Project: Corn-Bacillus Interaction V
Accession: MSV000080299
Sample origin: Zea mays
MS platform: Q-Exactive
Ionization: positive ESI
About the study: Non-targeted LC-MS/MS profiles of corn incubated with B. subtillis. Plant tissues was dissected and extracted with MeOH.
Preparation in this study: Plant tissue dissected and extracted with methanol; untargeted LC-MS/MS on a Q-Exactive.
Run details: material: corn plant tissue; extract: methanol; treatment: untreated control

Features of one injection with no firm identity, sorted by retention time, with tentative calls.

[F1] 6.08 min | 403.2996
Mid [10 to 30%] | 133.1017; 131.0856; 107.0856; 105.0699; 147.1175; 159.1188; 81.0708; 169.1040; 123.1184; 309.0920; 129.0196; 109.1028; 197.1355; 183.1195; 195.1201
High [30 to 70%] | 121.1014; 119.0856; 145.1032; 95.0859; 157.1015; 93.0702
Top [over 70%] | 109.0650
Small ions: 157.1015 C12H13+, 147.1175 C11H15+, 133.1017 C10H13+, 131.0856 C10H11+, 119.0856 C9H11+, 109.0650 C7H9O+, 107.0856 C8H11+, 105.0699 C8H9+, 95.0859 C7H11+, 93.0702 C7H9+, 81.0708 C6H9+.

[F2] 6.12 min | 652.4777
Low [up to 10%] | 95.0867; 375.1252; 617.4548; 133.1026; 81.0708 [C6H9+]; 119.0867; 315.1006
Mid [10 to 30%] | 145.0286 [C9H5O2+]; 178.0582
Top [over 70%] | 177.0549 [C10H9O3+]
[M+NH4]+ of C37H62O8; a weak lead is COc1cc(C=CC(=O)OCCCCCCCCCCCCCCCCCCCCCCCC(=O)OCC(O)CO)ccc1O or something close to it. Class: Cinnamic acids and derivatives. Confidence 0.51.
Possible structures for C37H62O8 [M+NH4]+ (probability): COc1cc(C=CC(=O)OCCCCCCCCCCCCCCCCCCCCCCCC(=O)OCC(O)CO)ccc1O 0.30; COc1cc(C=CC(=O)OCC(O)COC(=O)CCCCCCCCCCCCCCCCCCCCCCCO)ccc1O (in silico) 0.09; none of these 0.61

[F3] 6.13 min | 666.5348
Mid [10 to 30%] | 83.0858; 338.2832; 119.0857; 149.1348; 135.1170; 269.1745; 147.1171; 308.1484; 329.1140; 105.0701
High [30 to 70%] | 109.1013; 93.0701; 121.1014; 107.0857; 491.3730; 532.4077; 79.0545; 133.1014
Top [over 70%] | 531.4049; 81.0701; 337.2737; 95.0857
Small ions: 147.1171 C11H15+, 135.1170 C10H15+, 133.1014 C10H13+, 119.0857 C9H11+, 109.1013 C8H13+, 107.0857 C8H11+, 105.0701 C8H9+, 95.0857 C7H11+, 93.0701 C7H9+, 83.0858 C6H11+, 81.0701 C6H9+, 79.0545 C6H7+.

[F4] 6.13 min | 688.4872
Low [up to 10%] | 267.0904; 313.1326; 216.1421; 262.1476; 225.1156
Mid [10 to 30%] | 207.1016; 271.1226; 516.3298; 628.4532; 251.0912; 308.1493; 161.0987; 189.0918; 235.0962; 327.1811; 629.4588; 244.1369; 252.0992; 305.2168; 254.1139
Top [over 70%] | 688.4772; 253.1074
No confident match or formula.

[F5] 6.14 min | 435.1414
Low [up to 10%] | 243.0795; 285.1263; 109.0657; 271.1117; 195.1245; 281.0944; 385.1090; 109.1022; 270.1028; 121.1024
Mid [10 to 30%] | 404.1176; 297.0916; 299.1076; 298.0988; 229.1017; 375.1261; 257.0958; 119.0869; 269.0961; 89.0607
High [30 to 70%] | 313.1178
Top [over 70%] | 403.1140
Mass differences fit CH4O to 403.1140. Small ions: 109.0657 C7H9O+, 89.0607 C4H9O2+.

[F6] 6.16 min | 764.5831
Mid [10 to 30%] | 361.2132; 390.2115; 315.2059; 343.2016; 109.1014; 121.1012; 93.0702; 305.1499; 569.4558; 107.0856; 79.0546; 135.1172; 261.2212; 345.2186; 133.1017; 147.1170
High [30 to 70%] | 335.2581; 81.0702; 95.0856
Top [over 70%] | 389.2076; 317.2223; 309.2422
Small ions: 147.1170 C11H15+, 135.1172 C10H15+, 133.1017 C10H13+, 109.1014 C8H13+, 107.0856 C8H11+, 95.0856 C7H11+, 93.0702 C7H9+, 81.0702 C6H9+, 79.0546 C6H7+.

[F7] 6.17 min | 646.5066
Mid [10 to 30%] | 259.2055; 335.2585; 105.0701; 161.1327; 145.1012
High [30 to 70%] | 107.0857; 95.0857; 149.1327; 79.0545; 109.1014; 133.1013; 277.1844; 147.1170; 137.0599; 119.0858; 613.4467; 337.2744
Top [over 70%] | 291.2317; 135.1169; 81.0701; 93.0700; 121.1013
Small ions: 161.1327 C12H17+, 149.1327 C11H17+, 147.1170 C11H15+, 145.1012 C11H13+, 135.1169 C10H15+, 133.1013 C10H13+, 119.0858 C9H11+, 109.1014 C8H13+, 107.0857 C8H11+, 105.0701 C8H9+, 95.0857 C7H11+, 93.0700 C7H9+, 81.0701 C6H9+, 79.0545 C6H7+. Ranked ion formulas (unconfirmed): C39H68NO6+ (score 0.36, explains 96%).

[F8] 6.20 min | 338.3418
Mid [10 to 30%] | 81.0701 [C6H9+]; 135.1170 [C10H15+]; 111.1170 [C8H15+]; 109.1014 [C8H13+]; 121.1013; 149.1328 [C11H17+]; 114.0915 [C6H12NO+]; 111.0806 [C7H11O+]; 100.0758 [C5H10NO+]; 322.3184; 107.0857 [C8H11+]; 123.1170 [C9H15+]; 163.1484 [C12H19+]; 128.1072 [C7H14NO+]; 93.0701 [C7H9+]; 97.0649 [C6H9O+]
High [30 to 70%] | 97.1013 [C7H13+]; 83.0858 [C6H11+]; 321.3154 [C22H41O+]; 95.0857 [C7H11+]; 303.3044 [C22H39+]
Top [over 70%] | 338.3418 [C22H44NO+ (precursor)]
Likely formula C22H43NO ([M+H]+, ion C22H44NO+). Confidence 0.98.

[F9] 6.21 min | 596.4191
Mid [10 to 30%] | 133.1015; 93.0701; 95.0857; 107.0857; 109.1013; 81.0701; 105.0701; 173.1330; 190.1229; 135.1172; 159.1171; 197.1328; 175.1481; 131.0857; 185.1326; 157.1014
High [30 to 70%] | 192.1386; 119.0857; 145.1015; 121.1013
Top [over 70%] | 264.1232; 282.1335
Small ions: 173.1330 C13H17+, 159.1171 C12H15+, 157.1014 C12H13+, 145.1015 C11H13+, 135.1172 C10H15+, 133.1015 C10H13+, 131.0857 C10H11+, 119.0857 C9H11+, 109.1013 C8H13+, 107.0857 C8H11+, 105.0701 C8H9+, 95.0857 C7H11+, 93.0701 C7H9+, 81.0701 C6H9+. Ranked ion formulas (unconfirmed): C33H58NO8+ (score 0.19, explains 100%).

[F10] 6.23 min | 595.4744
Mid [10 to 30%] | 190.1230; 81.0702 [C6H9+]; 95.0857 [C7H11+]; 121.1014; 93.0701 [C7H9+]; 145.1013 [C11H13+]; 107.0858 [C8H11+]; 119.0857 [C9H11+]; 133.1014 [C10H13+]; 236.1286; 338.1970; 131.0856 [C10H11+]; 105.0701 [C8H9+]; 79.0545 [C6H7+]; 159.1171 [C12H15+]; 173.1328 [C13H17+]; 163.1119 [C11H15O+]
High [30 to 70%] | 282.1335; 595.4726 [C39H63O4+ (precursor)]; 262.1073; 192.1385
Top [over 70%] | 264.1232
Tentative composition C39H63O4+. This ion alone may not settle the call. Confidence 0.53.

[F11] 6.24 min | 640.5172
Mid [10 to 30%] | 275.2008 [C18H27O2+]; 109.1014 [C8H13+]; 507.4052 [C31H55O5+]; 93.0701 [C7H9+]; 89.0598; 349.2377 [C21H33O4+]; 314.2767; 83.0858 [C6H11+]; 107.0855 [C8H11+]; 163.1119 [C11H15O+]; 85.1014 [C6H13+]; 121.1014; 105.0701 [C8H9+]; 587.4673 [C37H63O5+]; 119.0858 [C9H11+]; 147.1171 [C11H15+]; 133.1013 [C10H13+]; 239.1285 [C13H19O4+]
High [30 to 70%] | 95.0857 [C7H11+]; 81.0701 [C6H9+]; 111.0806 [C7H11O+]
Top [over 70%] | 313.2734 [C19H37O3+]
Likely formula C37H66O7 ([M+NH4]+, ion C37H70NO7+). Confidence 0.74.

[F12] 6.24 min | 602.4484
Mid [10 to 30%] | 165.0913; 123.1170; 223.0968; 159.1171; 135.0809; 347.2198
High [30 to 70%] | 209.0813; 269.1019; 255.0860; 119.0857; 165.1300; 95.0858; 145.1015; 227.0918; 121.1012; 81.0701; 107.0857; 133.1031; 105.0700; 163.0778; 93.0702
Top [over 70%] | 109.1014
Small ions: 159.1171 C12H15+, 145.1015 C11H13+, 135.0809 C9H11O+, 123.1170 C9H15+, 119.0857 C9H11+, 109.1014 C8H13+, 107.0857 C8H11+, 105.0700 C8H9+, 95.0858 C7H11+, 93.0702 C7H9+, 81.0701 C6H9+.

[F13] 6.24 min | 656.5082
Mid [10 to 30%] | 95.0865 [C7H11+]; 621.4877; 292.2027 [C18H28O3+•]; 93.0708 [C7H9+]; 79.0552 [C6H7+]; 169.0522 [C11H7NO+•]; 245.1933; 314.2817; 107.0869; 137.0615; 151.0772
High [30 to 70%] | 254.1747 [C14H24NO3+]; 365.2329; 81.0702 [C6H9+]; 241.0746; 604.4702 [C37H64O6+•]; 193.1225 [C12H17O2+]; 109.1013 [C8H13+]; 309.2052 [C18H29O4+]
Top [over 70%] | 291.1959 [C18H27O3+]; 313.2732 [C19H37O3+]; 603.4623 [C37H63O6+]
Tentative composition C37H70NO8+. Class: Fatty Acyls. Confidence 0.65.

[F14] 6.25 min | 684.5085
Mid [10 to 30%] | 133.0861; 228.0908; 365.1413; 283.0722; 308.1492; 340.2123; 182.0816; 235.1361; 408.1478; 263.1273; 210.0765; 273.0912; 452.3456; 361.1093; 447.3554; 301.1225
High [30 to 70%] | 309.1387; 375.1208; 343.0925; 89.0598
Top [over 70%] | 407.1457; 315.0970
Small ions: 89.0598 C4H9O2+. Often a marker: 89.0598 (polyethylene glycol unit); isomers are possible.

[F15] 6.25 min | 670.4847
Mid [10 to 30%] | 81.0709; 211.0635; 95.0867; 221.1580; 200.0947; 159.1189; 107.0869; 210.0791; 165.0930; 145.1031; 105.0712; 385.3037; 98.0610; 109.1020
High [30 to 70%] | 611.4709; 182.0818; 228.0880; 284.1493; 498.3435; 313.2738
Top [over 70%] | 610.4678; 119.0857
Small ions: 119.0857 C9H11+, 109.1020 C8H13+, 98.0610 C5H8NO+, 81.0709 C6H9+.

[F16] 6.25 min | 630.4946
Low [up to 10%] | 123.0807 [C8H11O+]; 75.0444 [C3H7O2+]; 141.0547 [C7H9O3+]; 179.0707 [C10H11O3+]; 95.0857 [C7H11+]; 239.0554 [C11H11O6+]; 167.0707 [C9H11O3+]; 447.3489; 119.0857 [C9H11+]; 107.0857 [C8H11+]; 121.1014; 221.0455 [C11H9O5+]; 81.0701 [C6H9+]
Mid [10 to 30%] | 151.0757 [C9H11O2+]; 223.0607 [C11H11O5+]; 259.0818 [C11H15O7+]; 242.0744; 169.0864 [C9H13O3+]
High [30 to 70%] | 169.0499 [C8H9O4+]; 195.0655 [C10H11O4+]; 197.0812 [C10H13O4+]
Top [over 70%] | 241.0710 [C11H13O6+]
Likely formula C35H64O8 ([M+NH4]+, ion C35H68NO8+). Confidence 0.77.

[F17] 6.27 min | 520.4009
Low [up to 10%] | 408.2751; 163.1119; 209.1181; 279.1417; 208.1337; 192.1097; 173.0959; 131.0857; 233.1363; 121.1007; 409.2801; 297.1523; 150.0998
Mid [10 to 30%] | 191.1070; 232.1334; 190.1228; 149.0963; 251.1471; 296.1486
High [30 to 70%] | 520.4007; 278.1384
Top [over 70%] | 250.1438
Ranked ion formulas (unconfirmed): C31H54NO5+ (score 0.75, explains 79%). Assuming C31H54NO5+: fragment formulas: 408.2751 C23H38NO5+, 296.1486 C15H22NO5+, 278.1384 C15H20NO4+, 250.1438 C14H20NO3+, 232.1334 C14H18NO2+, 209.1181 C12H17O3+, 208.1337 C12H18NO2+, 191.1070 C12H15O2+, 190.1228 C12H16NO+, 163.1119 C11H15O+, 149.0963 C10H13O+.

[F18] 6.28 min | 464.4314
Low [up to 10%] | 107.0704 [C4H11O3+]; 151.0968 [C6H15O4+]; 97.1013 [C7H13+]; 447.3509; 90.0633; 196.1265; 83.0857; 111.1169; 337.2749; 134.0893; 99.1168
Mid [10 to 30%] | 85.1014 [C6H13+]; 448.4078; 177.1124
High [30 to 70%] | 133.0860; 195.1229 [C8H19O5+]; 447.4043 [C26H55O5+]
Top [over 70%] | 89.0599
[M+NH4]+ of C26H54O5; a weak lead is 2-[2-[2-(2-octadecoxyethoxy)ethoxy]ethoxy]ethanol, CCCCCCCCCCCCCCCCCCOCCOCCOCCOCCO or something close to it. Class: Organooxygen compounds. Confidence 0.69.
Possible structures for C26H54O5 [M+NH4]+ (probability): 2-[2-[2-(2-octadecoxyethoxy)ethoxy]ethoxy]ethanol, CCCCCCCCCCCCCCCCCCOCCOCCOCCOCCO 0.69; none of these 0.31

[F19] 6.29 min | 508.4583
Low [up to 10%] | 97.1021 [C7H13+]; 111.1177 [C8H15+]; 447.3494; 282.2835; 151.0986; 95.0865; 464.3103; 469.3301; 117.0918; 185.2151; 90.0636; 81.0705; 83.0858; 146.8398
Mid [10 to 30%] | 491.4308 [C28H59O6+]; 239.1486 [C10H23O6+]; 85.1013 [C6H13+]; 492.4435; 177.1148
High [30 to 70%] | 133.0860
Top [over 70%] | 89.0598
[M+NH4]+ of C28H58O6; a weak lead is 2-[2-[2-[2-(2-octadecoxyethoxy)ethoxy]ethoxy]ethoxy]ethanol, CCCCCCCCCCCCCCCCCCOCCOCCOCCOCCOCCO or something close to it. Confidence 0.59.
Possible structures for C28H58O6 [M+NH4]+ (probability): 2-[2-[2-[2-(2-octadecoxyethoxy)ethoxy]ethoxy]ethoxy]ethanol, CCCCCCCCCCCCCCCCCCOCCOCCOCCOCCOCCO 0.59; none of these 0.41

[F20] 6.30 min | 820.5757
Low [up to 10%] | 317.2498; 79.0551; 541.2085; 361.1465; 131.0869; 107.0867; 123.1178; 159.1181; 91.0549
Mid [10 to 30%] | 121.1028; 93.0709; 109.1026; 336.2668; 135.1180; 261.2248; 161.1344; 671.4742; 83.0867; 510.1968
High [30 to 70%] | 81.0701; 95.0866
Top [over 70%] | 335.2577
Small ions: 123.1178 C9H15+, 91.0549 C7H7+, 81.0701 C6H9+, 79.0551 C6H7+.

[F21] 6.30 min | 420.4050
Low [up to 10%] | 107.0704 [C4H11O3+]; 90.0631; 152.1000; 404.3826; 97.1012; 83.0857; 134.0891
Mid [10 to 30%] | 133.0860; 85.1014 [C6H13+]; 403.3786 [C24H51O4+]
High [30 to 70%] | 151.0967 [C6H15O4+]
Top [over 70%] | 89.0598
[M+NH4]+ of C24H50O4; a weak lead is 2-[2-(2-octadecoxyethoxy)ethoxy]ethanol, CCCCCCCCCCCCCCCCCCOCCOCCOCCO or something close to it. Class: Organooxygen compounds. Confidence 0.66.
Possible structures for C24H50O4 [M+NH4]+ (probability): 2-[2-(2-octadecoxyethoxy)ethoxy]ethanol, CCCCCCCCCCCCCCCCCCOCCOCCOCCO 0.66; CC(C)CCCCCCCCCCCCCCCOCCOCCOCCO (in silico) 0.03; none of these 0.31

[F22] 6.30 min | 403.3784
Low [up to 10%] | 121.1025; 169.0276; 145.1028; 81.0707 [C6H9+]; 133.1027; 129.0198; 171.1183; 95.0863 [C7H11+]; 90.0639; 107.0864; 119.0870; 131.0870; 113.0008; 97.1022; 147.1182; 123.1177; 105.0712
Mid [10 to 30%] | 133.0860; 85.1015 [C6H13+]; 109.0663
High [30 to 70%] | 151.0968 [C6H15O4+]
Top [over 70%] | 89.0598
[M+H]+ of C24H50O4; a weak lead is 2-[2-(2-octadecoxyethoxy)ethoxy]ethanol, CCCCCCCCCCCCCCCCCCOCCOCCOCCO or something close to it. Class: Organooxygen compounds. Confidence 0.55.
Possible structures for C24H50O4 [M+H]+ (probability): 2-[2-(2-octadecoxyethoxy)ethoxy]ethanol, CCCCCCCCCCCCCCCCCCOCCOCCOCCO 0.55; CC(C)CCCCCCCCCCCCCCCOCCOCCOCCO (in silico) 0.04; none of these 0.41
